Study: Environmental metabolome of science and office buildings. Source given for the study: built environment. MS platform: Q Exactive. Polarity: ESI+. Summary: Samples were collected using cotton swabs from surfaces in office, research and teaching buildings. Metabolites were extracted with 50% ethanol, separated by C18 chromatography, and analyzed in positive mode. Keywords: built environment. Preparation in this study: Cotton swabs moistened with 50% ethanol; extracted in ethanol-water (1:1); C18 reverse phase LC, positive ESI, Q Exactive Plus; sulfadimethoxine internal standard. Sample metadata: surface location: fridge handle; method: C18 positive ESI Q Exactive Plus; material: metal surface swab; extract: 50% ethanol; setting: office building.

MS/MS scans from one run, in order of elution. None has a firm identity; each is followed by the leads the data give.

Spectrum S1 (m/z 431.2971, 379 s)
81.0701 | 0.031 (C6H9+)
93.0698 | 0.023 (C7H9+)
95.0854 | 0.044 (C7H11+)
98.9843 | 0.046
107.0854 | 0.042 (C8H11+)
109.1012 | 0.032 (C8H13+)
119.0852 | 0.026 (C9H11+)
121.1011 | 0.032 (C9H13+)
125.0958 | 0.030 (C8H13O+)
287.1891 | 0.064
349.1331 | 0.030
367.1451 | 0.106
390.1599 | 0.038
431.2975 | 1.000 (C21H44NaO7+ (precursor))
Identity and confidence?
C21H44NaO7+; most likely C21H44O7 as [M+Na]+. No structure assigned. Likely class: Organooxygen compounds. Another ion of the same compound would help confirm this.

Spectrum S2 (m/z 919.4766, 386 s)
125.0958 | 0.022 (C8H13O+)
227.1274 | 0.027
229.1411 | 0.060
307.1519 | 0.034
333.1306 | 0.019
377.2045 | 0.080
403.1834 | 0.428
404.1866 | 0.056
539.2836 | 0.377
540.2864 | 0.062
565.2625 | 0.098
713.3242 | 0.067
714.3319 | 0.019
919.4755 | 1.000 (C46H68N6NaO12+ (precursor))
What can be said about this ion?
Ion formula probably C46H68N6NaO12+.

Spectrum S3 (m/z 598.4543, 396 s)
57.0338 | 1.000 (C3H5O+)
59.0494 | 0.291 (C3H7O+)
71.0855 | 0.071 (C5H11+)
81.0699 | 0.085 (C6H9+)
89.0596 | 0.110 (C4H9O2+)
99.0804 | 0.306 (C6H11O+)
101.0961 | 0.080 (C6H13O+)
115.0753 | 0.154 (C6H11O2+)
117.0909 | 0.092 (C6H13O2+)
133.0857 | 0.058 (C6H13O3+)
155.0700 | 0.063 (C8H11O3+)
157.1222 | 0.595 (C9H17O2+)
173.0807 | 0.155 (C8H13O4+)
215.1639 | 0.058 (C12H23O3+)
Which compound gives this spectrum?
C30H64NO10+; most likely C30H60O10 as [M+NH4]+. No structure assigned.
Chance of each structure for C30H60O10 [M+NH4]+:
- 0.07 C=CCOCC(C)OCC(C)OCC(C)OCC(C)OCC(C)OCC(C)OCC(C)OCC(C)OCC(C)O (in silico)
- 0.04 C=CCOC(C)COC(C)COC(C)COC(C)COC(C)COC(C)COC(C)COC(C)COC(C)CO (in silico)
- 0.89 none of these

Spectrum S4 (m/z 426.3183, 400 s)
81.0699 | 0.011 (C6H9+)
89.0597 | 0.011
95.0854 | 0.015 (C7H11+)
109.1012 | 0.011 (C8H13+)
322.3101 | 0.241 (C21H40NO+)
323.3134 | 0.083
426.3184 | 1.000 (C22H45NNaO5+ (precursor))
What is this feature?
C22H45NNaO5+; most likely C22H45NO5 as [M+Na]+. No structure assigned. Another ion of the same compound would help confirm this.

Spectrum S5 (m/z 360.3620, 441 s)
58.0654 | 0.073 (C3H8N+)
91.0541 | 0.054 (C7H7+)
119.0854 | 1.000 (C9H11+)
120.0887 | 0.051
240.2683 | 0.188 (C16H34N+)
360.3620 | 0.582 (C25H46N+ (precursor))
Annotation?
Tentatively (4-ethylphenyl)methyl-dimethyl-tetradecylazanium, CCCCCCCCCCCCCC[N+](C)(C)Cc1ccc(CC)cc1 or a related isomer (C25H46N, [M]+). Likely class: Benzene and substituted derivatives.
Chance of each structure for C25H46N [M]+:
- 0.62 (4-ethylphenyl)methyl-dimethyl-tetradecylazanium, CCCCCCCCCCCCCC[N+](C)(C)Cc1ccc(CC)cc1
- 0.38 none of these

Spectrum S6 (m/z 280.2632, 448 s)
57.0701 | 0.236 (C4H9+)
67.0543 | 0.347 (C5H7+)
69.0699 | 0.492 (C5H9+)
81.0699 | 0.729 (C6H9+)
83.0855 | 0.574 (C6H11+)
95.0855 | 0.900 (C7H11+)
97.1011 | 0.432 (C7H13+)
109.1011 | 0.608 (C8H13+)
121.1011 | 0.247 (C9H13+)
123.1167 | 0.341 (C9H15+)
133.1011 | 0.282 (C10H13+)
245.2262 | 0.732 (C18H29+)
263.2367 | 0.942 (C18H31O+)
280.2632 | 1.000 (C18H34NO+ (precursor))
What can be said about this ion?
Ion formula C18H34NO+; adduct and structure open. Likely class: Fatty Acyls.

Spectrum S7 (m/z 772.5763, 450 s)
57.0338 | 1.000 (C3H5O+)
59.0494 | 0.303 (C3H7O+)
81.0699 | 0.078 (C6H9+)
87.0440 | 0.041 (C4H7O2+)
89.0596 | 0.078 (C4H9O2+)
99.0804 | 0.231 (C6H11O+)
101.0961 | 0.072 (C6H13O+)
115.0753 | 0.151 (C6H11O2+)
117.0910 | 0.086 (C6H13O2+)
133.0858 | 0.046 (C6H13O3+)
157.1222 | 0.528 (C9H17O2+)
175.1327 | 0.045 (C9H19O3+)
215.1638 | 0.061 (C12H23O3+)
283.2629 | 0.045 (C18H35O2+)
What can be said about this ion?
C39H82NO13+; most likely C39H78O13 as [M+NH4]+. No structure assigned.
Chance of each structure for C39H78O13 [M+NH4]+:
- 0.13 C=CCOCC(C)OCC(C)OCC(C)OCC(C)OCC(C)OCC(C)OCC(C)OCC(C)OCC(C)OCC(C)OCC(C)OCC(C)O (in silico)
- 0.06 C=CCOC(C)COC(C)COC(C)COC(C)COC(C)COC(C)COC(C)COC(C)COC(C)COC(C)COC(C)COC(C)CO (in silico)
- 0.81 none of these

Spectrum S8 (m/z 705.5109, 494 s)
89.0596 | 0.009 (C4H9O2+)
585.4329 | 0.029 (C31H62NaO8+)
586.4354 | 0.008
705.5080 | 1.000 (C36H74NaO11+ (precursor))
Which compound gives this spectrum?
Tentatively CCCCCCCCCCCCCCCCOCCOCCOCCOCCOCCOCCOCCOCCOCCOCCO or a related isomer (C36H74O11, [M+Na]+). Likely class: Organooxygen compounds. Another ion of the same compound would help confirm this.

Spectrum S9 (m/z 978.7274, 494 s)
71.0855 | 0.482 (C5H11+)
73.0648 | 0.216 (C4H9O+)
85.1011 | 0.406 (C6H13+)
87.0440 | 0.230 (C4H7O2+)
89.0596 | 1.000 (C4H9O2+)
97.1012 | 0.086 (C7H13+)
111.1168 | 0.071 (C8H15+)
117.0909 | 0.402 (C6H13O2+)
130.0862 | 0.084
133.0858 | 0.343 (C6H13O3+)
161.1171 | 0.095 (C8H17O3+)
177.1120 | 0.161 (C8H17O4+)
257.2473 | 0.176 (C16H33O2+)
301.2733 | 0.100 (C18H37O3+)
What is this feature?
C49H104NO17+; most likely C49H100O17 as [M+NH4]+. No structure assigned.

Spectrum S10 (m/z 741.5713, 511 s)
57.0701 | 0.671 (C4H9+)
59.0494 | 0.128 (C3H7O+)
71.0855 | 0.656 (C5H11+)
73.0648 | 0.211 (C4H9O+)
85.1011 | 0.493 (C6H13+)
87.0440 | 0.125 (C4H7O2+)
89.0596 | 1.000 (C4H9O2+)
97.1012 | 0.089 (C7H13+)
99.1168 | 0.087 (C7H15+)
117.0909 | 0.226 (C6H13O2+)
130.0862 | 0.089
133.0858 | 0.149 (C6H13O3+)
177.1120 | 0.113 (C8H17O4+)
257.2473 | 0.125 (C16H33O2+)
What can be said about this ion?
Ion formula probably C39H81O12+. Another ion of the same compound would help confirm this.

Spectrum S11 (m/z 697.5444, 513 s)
57.0701 | 0.981 (C4H9+)
59.0494 | 0.208 (C3H7O+)
71.0855 | 0.950 (C5H11+)
73.0647 | 0.191 (C4H9O+)
85.1011 | 0.783 (C6H13+)
87.0440 | 0.159 (C4H7O2+)
89.0596 | 1.000
97.1011 | 0.153 (C7H13+)
99.1167 | 0.156 (C7H15+)
111.1167 | 0.115 (C8H15+)
117.0909 | 0.339 (C6H13O2+)
133.0858 | 0.199
169.1949 | 0.110 (C12H25+)
301.2733 | 0.107 (C18H37O3+)
Annotation?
Ion formula probably C37H77O11+. Another ion of the same compound would help confirm this.

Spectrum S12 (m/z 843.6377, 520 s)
59.0494 | 0.170 (C3H7O+)
69.0699 | 0.080 (C5H9+)
71.0855 | 0.732 (C5H11+)
73.0648 | 0.261 (C4H9O+)
85.1011 | 0.515 (C6H13+)
87.0440 | 0.166 (C4H7O2+)
89.0596 | 1.000 (C4H9O2+)
97.1011 | 0.114 (C7H13+)
99.1167 | 0.088 (C7H15+)
117.0909 | 0.344 (C6H13O2+)
130.0861 | 0.095
133.0857 | 0.207 (C6H13O3+)
177.1120 | 0.105 (C8H17O4+)
257.2473 | 0.100 (C16H33O2+)
What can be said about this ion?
Tentatively CCCCCCCCCCCCCCCCCCOCCOCCOCCOCCOCCOCCOCCOCCOCCOCCOCCOCCOCCO or a related isomer (C44H90O14, [M+H]+). Likely class: Organooxygen compounds.
Chance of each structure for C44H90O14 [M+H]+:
- 0.11 CCCCCCCCCCCCCCCCCCOCCOCCOCCOCCOCCOCCOCCOCCOCCOCCOCCOCCOCCO
- 0.04 CCCCCCCCCCCCOCCOCCOCCOCCOCCOCCOCCOCCOCCOCCOCCOCCOCCOCCCCCC (in silico)
- 0.85 none of these

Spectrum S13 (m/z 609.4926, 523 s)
57.0701 | 1.000 (C4H9+)
59.0494 | 0.215 (C3H7O+)
71.0855 | 0.982 (C5H11+)
85.1011 | 0.763 (C6H13+)
87.0440 | 0.104 (C4H7O2+)
89.0596 | 0.542
97.1011 | 0.173 (C7H13+)
99.1168 | 0.153 (C7H15+)
111.1167 | 0.122 (C8H15+)
117.0909 | 0.168 (C6H13O2+)
133.0858 | 0.115
169.1949 | 0.113 (C12H25+)
213.2211 | 0.102 (C14H29O+)
301.2733 | 0.135 (C18H37O3+)
Best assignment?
Tentatively CCCCCCCCCCCCOCC(C)OCC(C)OCC(C)OCC(C)OCC(C)OCCOCCOCCO or a related isomer (C33H68O9, [M+H]+). Likely class: Organooxygen compounds.
Chance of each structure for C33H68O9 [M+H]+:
- 0.36 CCCCCCCCCCCCOCC(C)OCC(C)OCC(C)OCC(C)OCC(C)OCCOCCOCCO
- 0.64 none of these

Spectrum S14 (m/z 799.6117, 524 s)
57.0701 | 0.663 (C4H9+)
59.0494 | 0.163 (C3H7O+)
71.0855 | 0.691 (C5H11+)
73.0648 | 0.210 (C4H9O+)
85.1011 | 0.492 (C6H13+)
87.0440 | 0.135 (C4H7O2+)
89.0596 | 1.000 (C4H9O2+)
97.1012 | 0.085 (C7H13+)
99.1167 | 0.092 (C7H15+)
117.0909 | 0.242 (C6H13O2+)
130.0862 | 0.091
133.0858 | 0.147 (C6H13O3+)
177.1119 | 0.116 (C8H17O4+)
257.2471 | 0.147 (C16H33O2+)
Best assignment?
Ion formula probably C42H87O13+.

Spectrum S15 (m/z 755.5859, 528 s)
57.0701 | 1.000 (C4H9+)
59.0494 | 0.222 (C3H7O+)
71.0855 | 0.962 (C5H11+)
73.0648 | 0.203 (C4H9O+)
85.1011 | 0.721 (C6H13+)
87.0440 | 0.155 (C4H7O2+)
89.0596 | 0.977 (C4H9O2+)
97.1011 | 0.152 (C7H13+)
99.1168 | 0.149 (C7H15+)
111.1167 | 0.116 (C8H15+)
117.0909 | 0.343 (C6H13O2+)
133.0858 | 0.201 (C6H13O3+)
169.1949 | 0.114 (C12H25+)
301.2733 | 0.131 (C18H37O3+)
What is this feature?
Ion formula probably C40H83O12+. Another ion of the same compound would help confirm this.
